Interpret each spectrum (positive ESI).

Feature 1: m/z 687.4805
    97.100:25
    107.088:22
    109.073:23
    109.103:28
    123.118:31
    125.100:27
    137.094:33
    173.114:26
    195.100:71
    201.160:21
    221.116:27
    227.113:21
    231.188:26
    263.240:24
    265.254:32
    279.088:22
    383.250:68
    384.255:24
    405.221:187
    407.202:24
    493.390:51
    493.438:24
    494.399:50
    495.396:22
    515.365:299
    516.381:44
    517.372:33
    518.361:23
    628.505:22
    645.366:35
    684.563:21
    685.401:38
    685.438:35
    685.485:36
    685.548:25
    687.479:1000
By mass alone: 123.118 C9H15+, 97.100 C7H13+. Formula: undetermined. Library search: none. RT 539 s.

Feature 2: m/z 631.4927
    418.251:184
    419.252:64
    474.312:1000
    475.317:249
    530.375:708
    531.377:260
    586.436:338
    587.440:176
Ion formula probably C37H68NaO6+. A better scan would help confirm this. Much of the strong signal is not assigned to this ion. RT 580 s.

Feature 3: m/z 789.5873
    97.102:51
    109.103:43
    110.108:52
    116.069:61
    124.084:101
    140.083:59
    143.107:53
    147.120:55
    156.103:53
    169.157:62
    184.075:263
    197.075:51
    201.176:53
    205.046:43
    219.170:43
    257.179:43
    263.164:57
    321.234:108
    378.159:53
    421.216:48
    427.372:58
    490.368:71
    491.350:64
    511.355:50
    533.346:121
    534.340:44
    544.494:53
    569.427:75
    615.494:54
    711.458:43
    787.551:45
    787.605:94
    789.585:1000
By mass alone: 156.103 C8H14NO2+, 97.102 C7H13+. Formula: undetermined. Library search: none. RT 607 s.

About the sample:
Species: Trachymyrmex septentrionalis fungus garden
Acquired on: maXis
This injection: extract: dichloromethane:methanol 2:1; method: C18 reversed phase, ESI positive, maXis Q-TOF; material: fungus garden
Data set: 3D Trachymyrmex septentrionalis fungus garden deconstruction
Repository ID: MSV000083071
